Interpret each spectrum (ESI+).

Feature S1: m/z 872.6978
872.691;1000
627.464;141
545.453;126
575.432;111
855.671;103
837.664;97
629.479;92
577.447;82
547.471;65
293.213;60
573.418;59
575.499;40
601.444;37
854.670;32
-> Ion C53H94NO8+, likely [M+NH4]+ of C53H90O8; structure open. RT = 7.9 min.
Annotated peaks: 293.213: C18H29O3+; 545.453: C35H61O4+; 547.471: C35H63O4+; 573.418: C35H57O6+; 575.432: C35H59O6+; 575.499: C37H67O4+; 577.447: C35H61O6+; 601.444: C37H61O6+; 627.464: C39H63O6+; 629.479: C39H65O6+; 837.664: C53H89O7+ loss of H2O + NH3; 855.671: C53H91O8+ loss of NH3; 872.691: C53H94NO8+ precursor

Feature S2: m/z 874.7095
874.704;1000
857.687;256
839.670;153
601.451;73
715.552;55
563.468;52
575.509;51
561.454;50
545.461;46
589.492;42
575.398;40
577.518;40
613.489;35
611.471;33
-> Precursor loses NH3 to 857.687, H2O + NH3 to 839.670. Formula: undetermined. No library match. RT = 7.6 min

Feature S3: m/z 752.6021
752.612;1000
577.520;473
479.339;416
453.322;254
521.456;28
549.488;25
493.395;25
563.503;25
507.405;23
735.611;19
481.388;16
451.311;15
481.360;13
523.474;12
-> Candidate ion formulas, none certain: C44H82NO8+ 0.75. Under C44H82NO8+: fragment formulas: 577.520 C37H69O4+, 563.503 C36H67O4+, 549.488 C35H65O4+, 521.456 C33H61O4+, 507.405 C31H55O5+, 479.339 C28H47O6+, 453.322 C26H45O6+. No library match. RT = 8.0 min

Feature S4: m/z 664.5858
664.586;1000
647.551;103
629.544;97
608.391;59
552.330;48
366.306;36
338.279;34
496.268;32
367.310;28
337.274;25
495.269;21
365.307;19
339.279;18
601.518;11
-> The ion is C41H78NO5+. RT = 7.6 min

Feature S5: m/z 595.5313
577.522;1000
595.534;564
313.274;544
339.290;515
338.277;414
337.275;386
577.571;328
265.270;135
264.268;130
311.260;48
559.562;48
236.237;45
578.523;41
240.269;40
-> Ion C37H71O5+, likely [M+H]+ of C37H70O5; structure open. Likely class: Glycerolipids. RT = 7.8 min.
Annotated peaks: 311.260: C19H35O3+; 313.274: C19H37O3+; 337.275: C21H37O3+; 339.290: C21H39O3+; 577.522: C37H69O4+ loss of H2O; 595.534: C37H71O5+ precursor

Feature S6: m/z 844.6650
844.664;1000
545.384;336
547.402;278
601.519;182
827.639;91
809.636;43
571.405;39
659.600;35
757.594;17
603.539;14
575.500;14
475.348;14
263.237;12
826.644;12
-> Ion formula probably C51H90NO8+. RT = 7.7 min.
Annotated peaks: 545.384: C33H53O6+; 547.402: C33H55O6+; 571.405: C35H55O6+; 575.500: C37H67O4+; 601.519: C39H69O4+; 659.600: C43H79O4+ loss of C8H11NO4; 757.594: C47H81O7+ loss of C4H9NO; 809.636: C51H85O7+ loss of H2O + NH3; 827.639: C51H87O8+ loss of NH3; 844.664: C51H90NO8+ precursor

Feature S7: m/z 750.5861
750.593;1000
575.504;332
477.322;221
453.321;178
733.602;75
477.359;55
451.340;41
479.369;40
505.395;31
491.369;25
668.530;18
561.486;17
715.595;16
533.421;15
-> Ion formula probably C44H80NO8+. RT = 7.7 min.
Annotated peaks: 451.340: C27H47O5+; 453.321: C26H45O6+; 477.322: C28H45O6+; 477.359: C29H49O5+; 533.421: C33H57O5+; 561.486: C36H65O4+ loss of C8H15NO4; 575.504: C37H67O4+ loss of C7H13NO4; 668.530: C42H70NO5+ loss of C2H10O3; 750.593: C44H80NO8+ precursor

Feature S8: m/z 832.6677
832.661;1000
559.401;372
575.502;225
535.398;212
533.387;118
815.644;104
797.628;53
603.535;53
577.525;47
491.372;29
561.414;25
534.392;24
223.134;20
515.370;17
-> Ion formula probably C50H90NO8+. RT = 7.8 min.
Annotated peaks: 223.134: C13H19O3+; 491.372: C30H51O5+; 515.370: C32H51O5+; 533.387: C32H53O6+; 535.398: C32H55O6+; 559.401: C34H55O6+; 561.414: C34H57O6+; 575.502: C37H67O4+; 603.535: C39H71O4+; 797.628: C50H85O7+ loss of H2O + NH3; 815.644: C50H87O8+ loss of NH3; 832.661: C50H90NO8+ precursor

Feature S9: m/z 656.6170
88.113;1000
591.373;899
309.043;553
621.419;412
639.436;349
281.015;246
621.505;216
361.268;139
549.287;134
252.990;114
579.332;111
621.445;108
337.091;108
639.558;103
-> Likely the lipid Cer 40:0;O4 (C40H81NO5, [M+H]+). RT = 7.8 min

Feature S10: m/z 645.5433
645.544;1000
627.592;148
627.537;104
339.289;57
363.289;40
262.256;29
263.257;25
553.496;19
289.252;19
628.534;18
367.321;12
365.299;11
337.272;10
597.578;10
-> Ion formula probably C41H73O5+. Likely class: Glycerolipids. RT = 7.7 min.
Annotated peaks: 289.252: C20H33O+; 337.272: C21H37O3+; 339.289: C21H39O3+; 363.289: C23H39O3+; 367.321: C23H43O3+; 553.496: C38H65O2+ loss of C3H8O3; 627.537: C41H71O4+ loss of H2O; 645.544: C41H73O5+ precursor

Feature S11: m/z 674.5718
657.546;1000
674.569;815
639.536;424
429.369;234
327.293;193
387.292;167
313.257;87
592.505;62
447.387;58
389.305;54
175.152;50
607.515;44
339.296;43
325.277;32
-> Ion formula probably C42H76NO5+. RT = 7.7 min.
Annotated peaks: 387.292: C25H39O3+; 389.305: C25H41O3+; 447.387: C29H51O3+; 639.536: C42H71O4+ loss of H2O + NH3; 657.546: C42H73O5+ loss of NH3; 674.569: C42H76NO5+ precursor

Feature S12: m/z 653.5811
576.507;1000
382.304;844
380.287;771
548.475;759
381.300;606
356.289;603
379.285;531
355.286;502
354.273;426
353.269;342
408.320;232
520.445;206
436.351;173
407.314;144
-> The ion is C39H77N2O5+. Another ion of the same compound would help confirm this. RT = 7.8 min

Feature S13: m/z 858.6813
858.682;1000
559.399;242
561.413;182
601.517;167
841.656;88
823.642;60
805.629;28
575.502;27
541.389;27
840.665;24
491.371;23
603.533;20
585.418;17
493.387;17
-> Ion formula probably C52H92NO8+. RT = 7.9 min.
Annotated peaks: 491.371: C30H51O5+; 493.387: C30H53O5+; 541.389: C34H53O5+; 559.399: C34H55O6+; 561.413: C34H57O6+; 575.502: C37H67O4+; 585.418: C36H57O6+; 601.517: C39H69O4+; 603.533: C39H71O4+; 805.629: C52H85O6+ loss of 2 H2O + NH3; 823.642: C52H87O7+ loss of H2O + NH3; 840.665: C52H90NO7+ loss of H2O; 841.656: C52H89O8+ loss of NH3; 858.682: C52H92NO8+ precursor

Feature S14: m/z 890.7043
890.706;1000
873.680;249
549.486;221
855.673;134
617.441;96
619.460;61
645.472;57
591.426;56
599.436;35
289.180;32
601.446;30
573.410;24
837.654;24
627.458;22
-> Precursor loses NH3 to 873.680, H2O + NH3 to 855.673. Formula: undetermined. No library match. RT = 7.7 min

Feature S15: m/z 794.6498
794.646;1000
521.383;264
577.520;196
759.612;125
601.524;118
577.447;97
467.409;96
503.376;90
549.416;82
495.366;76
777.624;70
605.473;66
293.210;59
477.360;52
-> Precursor loses NH3 to 777.624, H2O + NH3 to 759.612. Formula: undetermined. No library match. RT = 7.6 min

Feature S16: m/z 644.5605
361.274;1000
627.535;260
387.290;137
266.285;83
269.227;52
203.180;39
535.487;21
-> Ion formula probably C41H74NO4+. RT = 8.0 min.
Annotated peaks: 266.285: C18H36N+; 269.227: C20H29+; 361.274: C23H37O3+; 387.290: C25H39O3+; 627.535: C41H71O4+ loss of NH3

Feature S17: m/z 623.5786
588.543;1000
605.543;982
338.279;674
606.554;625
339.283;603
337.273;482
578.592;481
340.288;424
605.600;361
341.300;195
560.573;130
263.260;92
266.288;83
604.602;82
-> Precursor loses NH3 to 606.554, H2O + NH3 to 588.543. Formula: undetermined. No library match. RT = 8.0 min

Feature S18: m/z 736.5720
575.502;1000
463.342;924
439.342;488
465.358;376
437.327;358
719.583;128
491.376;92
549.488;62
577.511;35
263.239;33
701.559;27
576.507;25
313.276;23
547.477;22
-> Candidate ion formulas, none certain: C43H78NO8+ 0.55. Top candidate: [M+H]+ of C43H77NO8. Under C43H78NO8+: main product ions: 575.502 C37H67O4+, 549.488 C35H65O4+, 491.376 C30H51O5+, 465.358 C28H49O5+, 463.342 C28H47O5+, 439.342 C26H47O5+, 437.327 C26H45O5+. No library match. RT = 7.6 min

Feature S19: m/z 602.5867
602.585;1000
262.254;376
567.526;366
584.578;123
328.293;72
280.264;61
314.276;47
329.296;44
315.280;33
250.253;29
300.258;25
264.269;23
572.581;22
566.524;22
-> Tentatively the lipid Cer 40:2;O2 (C40H77NO3, [M+H-H2O]+). RT = 8.0 min.
Annotated peaks: 250.253: C17H32N+; 262.254: C18H32N+; 264.269: C18H34N+; 280.264: C18H34NO+; 572.581: C39H74NO+ loss of CH2O; 584.578: C40H74NO+ loss of H2O; 602.585: C40H76NO2+ precursor

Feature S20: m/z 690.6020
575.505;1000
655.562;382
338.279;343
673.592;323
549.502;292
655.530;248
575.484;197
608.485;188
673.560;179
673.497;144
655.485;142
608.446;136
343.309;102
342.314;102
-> Ion formula probably C43H80NO5+. RT = 7.7 min

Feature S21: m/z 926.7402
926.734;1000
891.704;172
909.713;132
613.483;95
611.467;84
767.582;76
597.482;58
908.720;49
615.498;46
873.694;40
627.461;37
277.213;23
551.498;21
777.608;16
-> Precursor loses NH3 to 909.713, H2O + NH3 to 891.704. Formula: undetermined. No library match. RT = 7.8 min

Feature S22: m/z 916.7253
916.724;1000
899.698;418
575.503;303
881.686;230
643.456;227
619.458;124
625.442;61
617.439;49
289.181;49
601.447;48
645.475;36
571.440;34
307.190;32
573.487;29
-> Ion formula probably C55H98NO9+. RT = 7.8 min.
Annotated peaks: 289.181: C18H25O3+; 307.190: C18H27O4+; 571.440: C36H59O5+; 573.487: C37H65O4+; 575.503: C37H67O4+; 601.447: C37H61O6+; 617.439: C37H61O7+; 619.458: C37H63O7+; 643.456: C39H63O7+; 645.475: C39H65O7+; 881.686: C55H93O8+ loss of H2O + NH3; 899.698: C55H95O9+ loss of NH3; 916.724: C55H98NO9+ precursor

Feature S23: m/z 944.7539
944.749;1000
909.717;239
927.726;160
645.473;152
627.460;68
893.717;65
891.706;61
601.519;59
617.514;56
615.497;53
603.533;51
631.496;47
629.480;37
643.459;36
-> Ion formula probably C57H102NO9+. RT = 7.8 min.
Annotated peaks: 601.519: C39H69O4+; 603.533: C39H71O4+; 615.497: C39H67O5+; 617.514: C39H69O5+; 627.460: C39H63O6+; 629.480: C39H65O6+; 631.496: C39H67O6+; 643.459: C39H63O7+; 645.473: C39H65O7+; 891.706: C57H95O7+ loss of 2 H2O + NH3; 909.717: C57H97O8+ loss of H2O + NH3; 927.726: C57H99O9+ loss of NH3; 944.749: C57H102NO9+ precursor

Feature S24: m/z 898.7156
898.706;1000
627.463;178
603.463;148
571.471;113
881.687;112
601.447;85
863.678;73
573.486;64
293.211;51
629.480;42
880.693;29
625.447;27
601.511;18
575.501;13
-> Precursor loses NH3 to 881.687, H2O + NH3 to 863.678. Formula: undetermined. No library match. RT = 8.0 min

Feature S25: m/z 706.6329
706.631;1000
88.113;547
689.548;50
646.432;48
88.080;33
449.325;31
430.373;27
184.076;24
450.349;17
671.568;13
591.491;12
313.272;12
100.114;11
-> Fragments with one fitting formula: 88.113 C5H14N+. Candidate ion formulas, none certain: C44H84NO5+ 0.40. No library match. RT = 7.6 min

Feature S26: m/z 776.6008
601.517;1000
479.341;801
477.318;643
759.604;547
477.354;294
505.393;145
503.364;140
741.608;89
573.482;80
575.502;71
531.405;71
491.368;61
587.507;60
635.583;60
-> Ion formula probably C46H82NO8+. RT = 7.8 min.
Annotated peaks: 477.318: C28H45O6+; 479.341: C28H47O6+; 505.393: C31H53O5+; 531.405: C33H55O5+; 575.502: C37H67O4+; 587.507: C38H67O4+ loss of C8H15NO4; 601.517: C39H69O4+ loss of C7H13NO4; 635.583: C44H75O2+ loss of C2H7NO6

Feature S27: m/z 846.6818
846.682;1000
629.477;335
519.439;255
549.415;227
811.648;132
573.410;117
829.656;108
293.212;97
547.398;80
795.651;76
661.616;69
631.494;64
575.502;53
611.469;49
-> Ion formula probably C51H92NO8+. RT = 7.8 min.
Annotated peaks: 293.212: C18H29O3+; 519.439: C33H59O4+; 547.398: C33H55O6+; 549.415: C33H57O6+; 575.502: C37H67O4+; 629.477: C39H65O6+; 631.494: C39H67O6+; 661.616: C43H81O4+ loss of C8H11NO4; 811.648: C51H87O7+ loss of H2O + NH3; 829.656: C51H89O8+ loss of NH3; 846.682: C51H92NO8+ precursor

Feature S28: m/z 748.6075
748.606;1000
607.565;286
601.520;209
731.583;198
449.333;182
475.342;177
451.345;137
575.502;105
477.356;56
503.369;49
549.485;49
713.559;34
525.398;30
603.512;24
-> Ion formula probably C45H82NO7+. RT = 7.7 min.
Annotated peaks: 451.345: C27H47O5+; 475.342: C29H47O5+; 477.356: C29H49O5+; 549.485: C35H65O4+ loss of C10H17NO3; 575.502: C37H67O4+ loss of C8H15NO3; 601.520: C39H69O4+ loss of C6H13NO3; 603.512: C42H67O2+ loss of C3H15NO5; 607.565: C39H75O4+ loss of C6H7NO3; 731.583: C45H79O7+ loss of NH3; 748.606: C45H82NO7+ precursor

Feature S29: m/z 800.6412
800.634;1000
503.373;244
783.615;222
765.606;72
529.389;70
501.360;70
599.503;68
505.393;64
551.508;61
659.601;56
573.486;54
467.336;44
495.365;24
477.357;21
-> Precursor loses NH3 to 783.615, H2O + NH3 to 765.606. Formula: undetermined. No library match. RT = 7.7 min

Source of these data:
Source: Homo sapiens
Dose: 1 uM
Time: 7 days
Method: positive ion mode
Material: white adipose tissue
Dataset: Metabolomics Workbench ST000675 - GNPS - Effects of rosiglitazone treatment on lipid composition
